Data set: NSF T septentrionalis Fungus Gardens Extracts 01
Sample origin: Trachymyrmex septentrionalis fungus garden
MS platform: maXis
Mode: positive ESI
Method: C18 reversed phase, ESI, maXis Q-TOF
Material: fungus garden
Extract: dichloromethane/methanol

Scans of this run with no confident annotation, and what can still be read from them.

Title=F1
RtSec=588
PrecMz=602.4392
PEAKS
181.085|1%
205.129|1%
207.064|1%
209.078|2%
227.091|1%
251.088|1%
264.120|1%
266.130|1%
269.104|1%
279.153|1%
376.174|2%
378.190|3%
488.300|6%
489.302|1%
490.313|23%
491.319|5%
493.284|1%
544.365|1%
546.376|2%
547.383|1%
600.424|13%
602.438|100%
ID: Best ion formula, uncertain: C34H61NNaO6+. A better scan would help confirm this. (p = 0.79).
Fragment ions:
602.438 = precursor
546.376 = C30H53NNaO6+
490.313 = C26H45NNaO6+
488.300 = C26H43NNaO6+
378.190 = C18H29NNaO6+
376.174 = C18H27NNaO6+
209.078 = C9H14NaO4+
207.064 = C11H11O4+

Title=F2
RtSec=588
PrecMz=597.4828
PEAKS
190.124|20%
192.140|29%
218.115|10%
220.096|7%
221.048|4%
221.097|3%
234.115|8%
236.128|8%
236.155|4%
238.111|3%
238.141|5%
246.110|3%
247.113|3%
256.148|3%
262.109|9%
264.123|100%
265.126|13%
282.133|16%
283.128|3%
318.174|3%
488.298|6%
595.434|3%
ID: Best ion formula, uncertain: C34H65N2O6+. This ion alone may not settle the call. (p = 0.63).
Fragment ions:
282.133 = C14H20NO5+
264.123 = C14H18NO4+
236.128 = C13H18NO3+
220.096 = C12H14NO3+

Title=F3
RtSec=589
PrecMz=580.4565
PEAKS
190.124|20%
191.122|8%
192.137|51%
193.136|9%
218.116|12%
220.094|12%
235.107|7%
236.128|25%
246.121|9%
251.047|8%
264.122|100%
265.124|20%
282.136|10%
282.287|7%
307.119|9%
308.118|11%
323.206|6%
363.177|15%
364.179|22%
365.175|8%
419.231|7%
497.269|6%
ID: Best ion formula, uncertain: C34H62NO6+. This ion alone may not settle the call. (p = 0.68).
Fragment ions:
264.122 = C14H18NO4+
236.128 = C13H18NO3+
218.116 = C13H16NO2+

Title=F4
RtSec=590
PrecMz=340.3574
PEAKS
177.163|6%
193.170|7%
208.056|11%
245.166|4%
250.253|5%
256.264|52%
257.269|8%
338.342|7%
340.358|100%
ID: Ion formula C22H46NO+; adduct and structure open. A better scan would help confirm this. (p = 0.92).
Fragment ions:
340.358 = precursor
256.264 = C16H34NO+
177.163 = C13H21+

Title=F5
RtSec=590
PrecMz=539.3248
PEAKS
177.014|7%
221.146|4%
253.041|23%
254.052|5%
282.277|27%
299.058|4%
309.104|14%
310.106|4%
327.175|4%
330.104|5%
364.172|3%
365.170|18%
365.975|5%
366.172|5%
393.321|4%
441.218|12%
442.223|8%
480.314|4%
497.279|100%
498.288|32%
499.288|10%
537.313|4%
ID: C31H49NaO4P+; most likely C31H49O4P as [M+Na]+. No structure assigned. This ion alone may not settle the call. (p = 0.88).
Fragment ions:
498.288 = C28H44NaO4P+•
497.279 = C28H43NaO4P+
441.218 = C24H35NaO4P+

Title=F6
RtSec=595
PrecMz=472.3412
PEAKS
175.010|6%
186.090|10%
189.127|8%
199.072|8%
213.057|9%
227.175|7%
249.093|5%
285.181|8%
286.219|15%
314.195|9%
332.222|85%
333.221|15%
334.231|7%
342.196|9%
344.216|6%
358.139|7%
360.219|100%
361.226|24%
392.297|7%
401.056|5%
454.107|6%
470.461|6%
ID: Best ion formula, uncertain: C29H46NO4+.

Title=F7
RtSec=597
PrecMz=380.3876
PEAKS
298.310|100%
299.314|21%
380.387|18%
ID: C25H50NO+; most likely C25H49NO as [M+H]+. No structure assigned. (p = 0.74).
Fragment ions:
380.387 = precursor
298.310 = C19H40NO+

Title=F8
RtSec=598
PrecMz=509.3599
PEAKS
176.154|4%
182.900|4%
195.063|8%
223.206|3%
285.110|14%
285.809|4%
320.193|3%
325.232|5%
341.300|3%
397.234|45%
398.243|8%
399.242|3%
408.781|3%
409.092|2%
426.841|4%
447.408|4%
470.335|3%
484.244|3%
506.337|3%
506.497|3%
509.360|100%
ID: Best ion formula, uncertain: C31H50NaO4+. This ion alone may not settle the call. (p = 0.76).
Fragment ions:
509.360 = precursor
398.243 = C23H35NaO4+•
397.234 = C23H34NaO4+
285.110 = C15H18NaO4+
223.206 = C15H27O+
195.063 = C8H12NaO4+

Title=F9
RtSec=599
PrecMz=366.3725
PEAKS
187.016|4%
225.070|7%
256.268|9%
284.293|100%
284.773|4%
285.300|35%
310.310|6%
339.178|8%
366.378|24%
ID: Best ion formula, uncertain: C24H48NO+.

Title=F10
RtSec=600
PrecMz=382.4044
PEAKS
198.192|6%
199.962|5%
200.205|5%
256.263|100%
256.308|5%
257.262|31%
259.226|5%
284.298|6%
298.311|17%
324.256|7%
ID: C25H52NO+; most likely C25H51NO as [M+H]+. No structure assigned. A better scan would help confirm this. (p = 0.80).
Fragment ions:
298.311 = C19H40NO+
256.263 = C16H34NO+
Possible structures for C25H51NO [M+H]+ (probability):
N-nonylhexadecanamide, CCCCCCCCCCCCCCCC(=O)NCCCCCCCCC, p=0.25
N-(7-methyloctyl)hexadecanamide, CCCCCCCCCCCCCCCC(=O)NCCCCCCC(C)C, p=0.16
none of these, p=0.59

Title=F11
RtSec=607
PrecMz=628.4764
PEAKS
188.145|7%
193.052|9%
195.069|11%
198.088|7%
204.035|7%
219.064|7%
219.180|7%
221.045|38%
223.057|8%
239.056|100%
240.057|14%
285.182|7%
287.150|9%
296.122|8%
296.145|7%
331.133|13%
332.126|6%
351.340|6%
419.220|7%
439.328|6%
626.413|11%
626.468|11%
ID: Best ion formula, uncertain: C35H66NO8+. A better scan would help confirm this. (p = 0.69).
Fragment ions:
239.056 = C11H11O6+
221.045 = C11H9O5+
219.064 = C12H11O4+

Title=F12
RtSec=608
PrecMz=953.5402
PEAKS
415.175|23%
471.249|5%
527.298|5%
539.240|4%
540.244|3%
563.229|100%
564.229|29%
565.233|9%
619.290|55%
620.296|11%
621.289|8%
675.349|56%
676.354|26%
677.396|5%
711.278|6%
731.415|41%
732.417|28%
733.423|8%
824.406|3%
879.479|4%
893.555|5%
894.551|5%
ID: Best ion formula, uncertain: C56H74N4NaO8+. This ion alone may not settle the call. (p = 0.58).
Fragment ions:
732.417 = C40H59N3NaO8+
711.278 = C40H40N4NaO7+

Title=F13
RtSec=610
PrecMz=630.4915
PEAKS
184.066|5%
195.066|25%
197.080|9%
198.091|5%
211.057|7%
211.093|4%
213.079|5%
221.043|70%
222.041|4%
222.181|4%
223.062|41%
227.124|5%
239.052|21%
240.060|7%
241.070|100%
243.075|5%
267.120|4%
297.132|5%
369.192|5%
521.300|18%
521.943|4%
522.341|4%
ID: Best ion formula, uncertain: C35H68NO8+. A better scan would help confirm this.

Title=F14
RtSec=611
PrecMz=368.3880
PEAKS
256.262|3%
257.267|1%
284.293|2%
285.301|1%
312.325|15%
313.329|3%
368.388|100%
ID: C24H50NO+; most likely C24H49NO as [M+H]+. No structure assigned. A better scan would help confirm this. (p = 0.91).
Fragment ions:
368.388 = precursor
312.325 = C20H42NO+

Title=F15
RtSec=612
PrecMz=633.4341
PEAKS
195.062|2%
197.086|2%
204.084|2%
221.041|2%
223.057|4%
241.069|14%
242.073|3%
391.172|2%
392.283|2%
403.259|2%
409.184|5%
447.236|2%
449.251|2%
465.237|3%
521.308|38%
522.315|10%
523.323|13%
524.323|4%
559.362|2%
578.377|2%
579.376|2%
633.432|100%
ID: Best ion formula, uncertain: C35H62NaO8+. (p = 0.62).
Fragment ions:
633.432 = precursor
559.362 = C31H52NaO7+
523.323 = C27H48NaO8+
522.315 = C27H47NaO8+•
521.308 = C27H46NaO8+
449.251 = C23H38NaO7+
447.236 = C23H36NaO7+
409.184 = C19H30NaO8+
391.172 = C19H28NaO7+
241.069 = C9H14NaO6+
223.057 = C9H12NaO5+
221.041 = C9H10NaO5+
195.062 = C8H12NaO4+

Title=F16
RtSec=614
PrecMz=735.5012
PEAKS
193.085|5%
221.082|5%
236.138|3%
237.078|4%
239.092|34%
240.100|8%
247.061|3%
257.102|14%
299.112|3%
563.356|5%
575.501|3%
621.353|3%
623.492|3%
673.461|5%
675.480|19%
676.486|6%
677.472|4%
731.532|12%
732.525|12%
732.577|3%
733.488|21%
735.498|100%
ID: Best ion formula, uncertain: C40H72NaO10+. A better scan would help confirm this. (p = 0.78).
Fragment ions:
735.498 = precursor
675.480 = C38H68NaO8+
563.356 = C30H52NaO8+
299.112 = C14H19O7+
257.102 = C12H17O6+
247.061 = C13H11O5+
240.100 = C12H16O5+•
239.092 = C12H15O5+
221.082 = C12H13O4+
193.085 = C11H13O3+

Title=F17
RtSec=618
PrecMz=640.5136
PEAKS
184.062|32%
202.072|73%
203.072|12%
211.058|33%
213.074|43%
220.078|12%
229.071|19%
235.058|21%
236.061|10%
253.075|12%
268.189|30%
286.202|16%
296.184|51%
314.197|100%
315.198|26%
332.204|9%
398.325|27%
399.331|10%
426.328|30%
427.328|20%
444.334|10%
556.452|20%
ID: C37H70NO7+; most likely C37H69NO7 as [M+H]+. No structure assigned.

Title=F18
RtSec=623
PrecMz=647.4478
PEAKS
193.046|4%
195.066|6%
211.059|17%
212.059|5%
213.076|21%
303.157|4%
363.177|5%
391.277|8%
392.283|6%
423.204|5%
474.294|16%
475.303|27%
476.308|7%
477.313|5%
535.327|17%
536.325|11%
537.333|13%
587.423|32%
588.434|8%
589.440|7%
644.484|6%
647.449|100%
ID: Best ion formula, uncertain: C36H64NaO8+. A better scan would help confirm this.

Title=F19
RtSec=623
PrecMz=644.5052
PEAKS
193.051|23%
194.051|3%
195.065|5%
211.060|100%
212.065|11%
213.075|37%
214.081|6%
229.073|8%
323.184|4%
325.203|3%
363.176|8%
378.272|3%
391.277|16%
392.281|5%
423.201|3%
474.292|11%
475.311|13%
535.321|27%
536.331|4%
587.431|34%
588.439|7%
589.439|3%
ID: A weak lead: HexCer 30:1;O2, C36H69NO8, [M+H]+. A better scan would help confirm this. (p = 0.53).
Fragment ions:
213.075 = C10H13O5+
211.060 = C10H11O5+
195.065 = C10H11O4+

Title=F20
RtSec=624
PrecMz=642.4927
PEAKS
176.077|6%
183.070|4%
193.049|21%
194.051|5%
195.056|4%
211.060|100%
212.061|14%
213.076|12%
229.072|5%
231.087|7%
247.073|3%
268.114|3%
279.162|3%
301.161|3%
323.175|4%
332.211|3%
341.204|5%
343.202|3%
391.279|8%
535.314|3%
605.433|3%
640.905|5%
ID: C36H68NO8+; most likely C36H64O8 as [M+NH4]+. No structure assigned. This ion alone may not settle the call. (p = 0.76).
Fragment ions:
231.087 = C10H15O6+
213.076 = C10H13O5+
211.060 = C10H11O5+
193.049 = C10H9O4+

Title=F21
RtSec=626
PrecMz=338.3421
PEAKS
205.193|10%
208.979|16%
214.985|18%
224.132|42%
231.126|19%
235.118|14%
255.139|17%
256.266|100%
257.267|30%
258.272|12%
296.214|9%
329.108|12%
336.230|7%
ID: Ion formula C22H44NO+; adduct and structure open. A better scan would help confirm this. Much of the strong signal is not assigned to this ion.

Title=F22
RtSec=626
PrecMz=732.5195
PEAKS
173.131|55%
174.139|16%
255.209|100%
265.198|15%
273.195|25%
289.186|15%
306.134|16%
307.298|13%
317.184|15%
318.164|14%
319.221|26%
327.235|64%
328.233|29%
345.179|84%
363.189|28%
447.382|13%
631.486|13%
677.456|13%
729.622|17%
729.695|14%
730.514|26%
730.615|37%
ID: Best ion formula, uncertain: C46H70NO6+. A better scan would help confirm this.
